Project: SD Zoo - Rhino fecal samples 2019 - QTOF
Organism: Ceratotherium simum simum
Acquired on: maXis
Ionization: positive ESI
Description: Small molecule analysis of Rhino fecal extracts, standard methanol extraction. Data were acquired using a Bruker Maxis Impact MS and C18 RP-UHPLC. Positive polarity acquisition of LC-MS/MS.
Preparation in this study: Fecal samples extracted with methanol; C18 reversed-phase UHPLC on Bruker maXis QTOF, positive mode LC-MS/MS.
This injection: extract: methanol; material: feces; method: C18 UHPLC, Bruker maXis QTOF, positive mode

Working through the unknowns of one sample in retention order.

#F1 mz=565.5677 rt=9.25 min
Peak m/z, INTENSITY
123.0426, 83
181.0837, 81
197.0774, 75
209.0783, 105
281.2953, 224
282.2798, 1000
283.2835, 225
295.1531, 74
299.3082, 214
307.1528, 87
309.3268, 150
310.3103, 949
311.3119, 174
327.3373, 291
Likely formula C36H72N2O2 ([M+H]+, ion C36H73N2O2+).
Fragment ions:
m/z 281.2953 C18H37N2+
m/z 282.2798 C18H36NO+
m/z 299.3082 C18H39N2O+
m/z 309.3268 C20H41N2+
m/z 310.3103 C20H40NO+
m/z 327.3373 C20H43N2O+
Ranked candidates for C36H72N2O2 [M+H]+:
N-[2-(hexadecanoylamino)ethyl]octadecanamide, CCCCCCCCCCCCCCCCCC(=O)NCCNC(=O)CCCCCCCCCCCCCCC: 31%
N-[4-(hexadecanoylamino)butyl]hexadecanamide, CCCCCCCCCCCCCCCC(=O)NCCCCNC(=O)CCCCCCCCCCCCCCC: 14%
none of these: 55%

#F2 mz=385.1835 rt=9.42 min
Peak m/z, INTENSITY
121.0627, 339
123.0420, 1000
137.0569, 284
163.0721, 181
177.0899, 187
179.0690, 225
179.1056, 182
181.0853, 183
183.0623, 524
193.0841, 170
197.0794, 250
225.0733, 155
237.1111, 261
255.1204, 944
Ion formula probably C17H30NaO8+.
Fragment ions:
m/z 225.0733 C9H14NaO5+

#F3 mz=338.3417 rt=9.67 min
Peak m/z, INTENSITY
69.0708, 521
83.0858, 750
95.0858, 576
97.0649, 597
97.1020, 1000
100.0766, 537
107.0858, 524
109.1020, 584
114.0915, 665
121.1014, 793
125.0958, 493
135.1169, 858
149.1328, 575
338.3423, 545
Likely formula C22H43NO ([M+H]+, ion C22H44NO+).
Fragment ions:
m/z 69.0708 C5H9+
m/z 83.0858 C6H11+
m/z 95.0858 C7H11+
m/z 97.0649 C6H9O+
m/z 97.1020 C7H13+
m/z 100.0766 C5H10NO+
m/z 107.0858 C8H11+
m/z 109.1020 C8H13+
m/z 114.0915 C6H12NO+
m/z 121.1014 C9H13+
m/z 125.0958 C8H13O+
m/z 135.1169 C10H15+
m/z 149.1328 C11H17+
m/z 338.3423 C22H44NO+ (precursor)

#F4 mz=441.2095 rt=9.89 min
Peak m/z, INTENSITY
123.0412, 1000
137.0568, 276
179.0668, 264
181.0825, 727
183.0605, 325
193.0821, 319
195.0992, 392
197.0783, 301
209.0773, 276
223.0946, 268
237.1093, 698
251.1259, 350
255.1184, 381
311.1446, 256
Likely formula C20H34O9 ([M+Na]+, ion C20H34NaO9+). This scan alone may not settle the call.
Fragment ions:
m/z 251.1259 C12H20NaO4+
m/z 311.1446 C14H24NaO6+

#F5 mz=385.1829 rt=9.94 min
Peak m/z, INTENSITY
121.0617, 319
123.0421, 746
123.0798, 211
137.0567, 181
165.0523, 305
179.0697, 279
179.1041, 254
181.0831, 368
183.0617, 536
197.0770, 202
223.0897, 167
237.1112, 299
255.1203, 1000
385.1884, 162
Ion formula probably C17H30NaO8+.
Fragment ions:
m/z 123.0798 C8H11O+

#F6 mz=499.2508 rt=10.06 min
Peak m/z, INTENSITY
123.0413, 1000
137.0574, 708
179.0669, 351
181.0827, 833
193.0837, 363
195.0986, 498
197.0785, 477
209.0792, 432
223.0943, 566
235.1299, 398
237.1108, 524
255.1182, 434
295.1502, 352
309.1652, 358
Ranked ion formulas (unconfirmed): C23H40NaO10+, score 0.15. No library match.

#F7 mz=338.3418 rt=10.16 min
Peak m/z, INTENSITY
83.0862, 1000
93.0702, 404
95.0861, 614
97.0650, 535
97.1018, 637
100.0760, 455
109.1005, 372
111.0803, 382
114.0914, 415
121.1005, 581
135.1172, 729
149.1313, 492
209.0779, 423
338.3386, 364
Likely formula C22H43NO ([M+H]+, ion C22H44NO+).
Fragment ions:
m/z 83.0862 C6H11+
m/z 93.0702 C7H9+
m/z 95.0861 C7H11+
m/z 97.0650 C6H9O+
m/z 97.1018 C7H13+
m/z 100.0760 C5H10NO+
m/z 109.1005 C8H13+
m/z 111.0803 C7H11O+
m/z 114.0914 C6H12NO+
m/z 121.1005 C9H13+
m/z 135.1172 C10H15+
m/z 149.1313 C11H17+
m/z 338.3386 C22H44NO+ (precursor)

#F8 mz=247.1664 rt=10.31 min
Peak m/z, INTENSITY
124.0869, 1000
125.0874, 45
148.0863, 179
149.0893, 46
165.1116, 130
Ion formula probably C12H19N6+.
Fragment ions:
m/z 124.0869 C6H10N3+
m/z 148.0863 C8H10N3+ (loss of C4H9N3)

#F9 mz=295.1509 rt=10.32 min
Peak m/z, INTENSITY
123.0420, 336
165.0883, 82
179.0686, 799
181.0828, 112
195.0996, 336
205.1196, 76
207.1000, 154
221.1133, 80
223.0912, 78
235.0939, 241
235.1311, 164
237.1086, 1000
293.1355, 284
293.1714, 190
Ion formula probably C14H24NaO5+.
Fragment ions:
m/z 165.0883 C8H14NaO2+
m/z 205.1196 C11H18NaO2+ (loss of C3H6O3)
m/z 207.1000 C10H16NaO3+ (loss of C4H8O2)
m/z 221.1133 C11H18NaO3+ (loss of C3H6O2)
m/z 235.0939 C11H16NaO4+ (loss of C3H8O)
Ranked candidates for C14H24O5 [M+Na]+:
1,2-bis[(4S)-2,2-dimethyl-1,3-dioxolan-4-yl]but-3-en-2-ol, C=CC(O)(CC1COC(C)(C)O1)C1COC(C)(C)O1: 16%
none of these: 84%

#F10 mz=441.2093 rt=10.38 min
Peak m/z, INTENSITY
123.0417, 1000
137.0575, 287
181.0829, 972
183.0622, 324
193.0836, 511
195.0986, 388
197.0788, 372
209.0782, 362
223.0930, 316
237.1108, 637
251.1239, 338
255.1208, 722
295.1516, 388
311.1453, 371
Likely formula C20H34O9 ([M+Na]+, ion C20H34NaO9+). This scan alone may not settle the call.
Fragment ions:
m/z 251.1239 C12H20NaO4+
m/z 311.1453 C14H24NaO6+

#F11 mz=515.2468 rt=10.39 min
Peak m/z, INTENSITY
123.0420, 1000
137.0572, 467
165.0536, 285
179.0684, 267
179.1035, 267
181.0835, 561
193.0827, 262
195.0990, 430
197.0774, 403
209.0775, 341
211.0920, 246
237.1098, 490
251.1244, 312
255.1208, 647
Ion formula probably C23H40NaO11+. This scan alone may not settle the call.
Fragment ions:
m/z 251.1244 C12H20NaO4+

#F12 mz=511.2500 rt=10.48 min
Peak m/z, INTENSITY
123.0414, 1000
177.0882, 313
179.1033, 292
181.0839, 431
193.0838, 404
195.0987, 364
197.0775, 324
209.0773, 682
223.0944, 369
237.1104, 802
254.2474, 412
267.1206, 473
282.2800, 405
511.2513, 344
Ion formula probably C22H35N6O8+. This spectrum alone may not be enough to confirm it.
Fragment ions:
m/z 254.2474 C16H32NO+
m/z 511.2513 C22H35N6O8+ (precursor)
Ranked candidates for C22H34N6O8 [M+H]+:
CC(NC(=O)C1CCCN1C(=O)CNC(=O)C1CC(O)CN1C(=O)C1CCCN1C(=O)CN)C(=O)O: 39%
none of these: 61%

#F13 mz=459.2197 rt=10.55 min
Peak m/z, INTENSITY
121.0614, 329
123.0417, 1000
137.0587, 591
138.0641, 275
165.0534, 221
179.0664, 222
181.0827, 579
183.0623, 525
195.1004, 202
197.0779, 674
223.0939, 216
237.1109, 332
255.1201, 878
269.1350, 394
Ion formula probably C20H36NaO10+. Another ion of the same compound would help confirm this.
Fragment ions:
m/z 269.1350 C12H22NaO5+

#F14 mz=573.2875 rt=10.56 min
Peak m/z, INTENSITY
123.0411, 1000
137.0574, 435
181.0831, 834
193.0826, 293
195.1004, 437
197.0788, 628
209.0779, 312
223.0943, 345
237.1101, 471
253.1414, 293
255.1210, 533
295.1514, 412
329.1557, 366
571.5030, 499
Ranked ion formulas (unconfirmed): C26H46NaO12+, score 0.11. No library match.

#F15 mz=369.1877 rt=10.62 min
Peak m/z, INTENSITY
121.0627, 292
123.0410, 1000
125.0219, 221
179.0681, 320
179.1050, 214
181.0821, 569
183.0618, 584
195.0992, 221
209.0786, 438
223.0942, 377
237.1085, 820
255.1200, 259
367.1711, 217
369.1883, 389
Ion formula probably C19H29O7+. This scan alone may not settle the call. Much of the strong signal is not assigned to this ion.

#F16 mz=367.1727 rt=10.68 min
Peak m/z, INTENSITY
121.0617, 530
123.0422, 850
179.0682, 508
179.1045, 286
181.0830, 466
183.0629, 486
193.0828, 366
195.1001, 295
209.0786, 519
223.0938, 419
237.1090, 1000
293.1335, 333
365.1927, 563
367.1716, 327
Likely formula C17H28O7 ([M+Na]+, ion C17H28NaO7+).

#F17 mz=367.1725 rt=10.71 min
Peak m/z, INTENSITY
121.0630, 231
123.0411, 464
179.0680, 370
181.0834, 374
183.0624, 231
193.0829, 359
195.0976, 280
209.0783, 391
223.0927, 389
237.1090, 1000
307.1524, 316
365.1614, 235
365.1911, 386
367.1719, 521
Likely formula C17H28O7 ([M+Na]+, ion C17H28NaO7+). This scan alone may not settle the call.
Fragment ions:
m/z 307.1524 C15H24NaO5+ (loss of C2H4O2)
m/z 367.1719 C17H28NaO7+ (precursor)

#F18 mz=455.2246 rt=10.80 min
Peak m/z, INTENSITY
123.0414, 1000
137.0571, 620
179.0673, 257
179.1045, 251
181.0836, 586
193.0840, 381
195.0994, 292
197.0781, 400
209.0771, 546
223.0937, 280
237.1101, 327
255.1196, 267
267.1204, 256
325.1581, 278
Ion formula probably C21H36NaO9+. This scan alone may not settle the call.

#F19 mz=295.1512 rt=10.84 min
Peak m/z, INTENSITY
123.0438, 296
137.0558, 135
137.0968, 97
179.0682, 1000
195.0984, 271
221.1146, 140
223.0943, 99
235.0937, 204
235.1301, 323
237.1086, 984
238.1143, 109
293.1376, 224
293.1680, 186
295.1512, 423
Ion formula probably C14H24NaO5+.
Fragment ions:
m/z 137.0968 C9H13O+
m/z 221.1146 C11H18NaO3+ (loss of C3H6O2)
m/z 235.0937 C11H16NaO4+ (loss of C3H8O)
Ranked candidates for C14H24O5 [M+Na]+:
1,2-bis[(4S)-2,2-dimethyl-1,3-dioxolan-4-yl]but-3-en-2-ol, C=CC(O)(CC1COC(C)(C)O1)C1COC(C)(C)O1: 16%
none of these: 84%

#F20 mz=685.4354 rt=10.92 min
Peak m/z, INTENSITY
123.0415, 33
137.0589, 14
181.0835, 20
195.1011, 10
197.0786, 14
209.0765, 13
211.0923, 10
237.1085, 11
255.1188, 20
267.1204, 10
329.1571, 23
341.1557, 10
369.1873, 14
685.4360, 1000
Ion formula probably C42H63NaO4P+. Another ion of the same compound would help confirm this.

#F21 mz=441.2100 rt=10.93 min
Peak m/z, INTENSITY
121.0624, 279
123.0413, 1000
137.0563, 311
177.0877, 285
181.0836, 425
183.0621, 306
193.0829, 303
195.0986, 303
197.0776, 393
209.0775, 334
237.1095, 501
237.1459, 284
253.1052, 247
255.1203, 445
Likely formula C20H34O9 ([M+Na]+, ion C20H34NaO9+). This scan alone may not settle the call.
Fragment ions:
m/z 237.1459 C12H22NaO3+

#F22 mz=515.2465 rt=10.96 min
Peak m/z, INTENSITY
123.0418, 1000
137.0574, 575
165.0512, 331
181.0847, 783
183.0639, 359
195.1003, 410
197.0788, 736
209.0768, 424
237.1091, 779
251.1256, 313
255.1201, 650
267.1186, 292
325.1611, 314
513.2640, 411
Ion formula probably C23H40NaO11+. This scan alone may not settle the call.
Fragment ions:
m/z 251.1256 C12H20NaO4+
m/z 325.1611 C15H26NaO6+

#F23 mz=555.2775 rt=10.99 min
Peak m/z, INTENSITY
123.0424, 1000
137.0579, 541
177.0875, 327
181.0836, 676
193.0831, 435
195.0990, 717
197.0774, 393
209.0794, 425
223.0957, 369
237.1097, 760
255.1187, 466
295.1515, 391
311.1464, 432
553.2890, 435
Ranked ion formulas (unconfirmed): C26H44NaO11+, score 0.12. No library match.

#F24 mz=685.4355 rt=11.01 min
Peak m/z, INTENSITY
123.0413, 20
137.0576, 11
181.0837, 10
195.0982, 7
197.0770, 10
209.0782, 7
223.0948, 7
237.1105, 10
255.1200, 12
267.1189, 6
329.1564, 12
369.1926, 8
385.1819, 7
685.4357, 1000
The ion is C42H63NaO4P+. Another ion of the same compound would help confirm this.

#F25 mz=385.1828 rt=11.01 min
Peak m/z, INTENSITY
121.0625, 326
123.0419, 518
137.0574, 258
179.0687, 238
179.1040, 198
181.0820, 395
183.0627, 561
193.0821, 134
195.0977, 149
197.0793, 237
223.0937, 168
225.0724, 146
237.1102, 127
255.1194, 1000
Ion formula probably C17H30NaO8+.
Fragment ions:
m/z 225.0724 C9H14NaO5+

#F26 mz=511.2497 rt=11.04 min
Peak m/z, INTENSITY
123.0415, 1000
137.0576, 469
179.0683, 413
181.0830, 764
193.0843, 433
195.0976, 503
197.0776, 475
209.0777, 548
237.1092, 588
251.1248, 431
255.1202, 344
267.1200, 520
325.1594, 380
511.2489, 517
Ion formula probably C22H35N6O8+. This spectrum alone may not be enough to confirm it.

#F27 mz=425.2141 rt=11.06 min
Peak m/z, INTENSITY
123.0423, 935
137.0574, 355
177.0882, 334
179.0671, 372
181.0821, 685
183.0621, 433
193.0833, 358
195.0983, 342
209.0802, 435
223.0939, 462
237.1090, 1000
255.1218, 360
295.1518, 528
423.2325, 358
Ion formula probably C20H34NaO8+. This scan alone may not settle the call.

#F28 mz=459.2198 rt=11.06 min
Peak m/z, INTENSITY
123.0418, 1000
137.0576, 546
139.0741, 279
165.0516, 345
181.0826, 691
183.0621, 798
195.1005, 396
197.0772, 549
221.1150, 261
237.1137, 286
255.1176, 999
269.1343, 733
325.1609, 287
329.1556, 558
Ion formula probably C20H36NaO10+. Another ion of the same compound would help confirm this.
Fragment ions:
m/z 139.0741 C6H12NaO2+
m/z 221.1150 C11H18NaO3+
m/z 269.1343 C12H22NaO5+
m/z 325.1609 C15H26NaO6+
m/z 329.1556 C14H26NaO7+

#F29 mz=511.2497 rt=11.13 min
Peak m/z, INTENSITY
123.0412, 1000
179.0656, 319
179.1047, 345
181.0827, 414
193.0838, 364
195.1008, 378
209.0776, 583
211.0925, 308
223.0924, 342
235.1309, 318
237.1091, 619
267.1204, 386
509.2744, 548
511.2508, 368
Ion formula probably C22H35N6O8+. This spectrum alone may not be enough to confirm it.
Ranked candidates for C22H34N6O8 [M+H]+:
CC(NC(=O)C1CCCN1C(=O)CNC(=O)C1CC(O)CN1C(=O)C1CCCN1C(=O)CN)C(=O)O: 39%
none of these: 61%
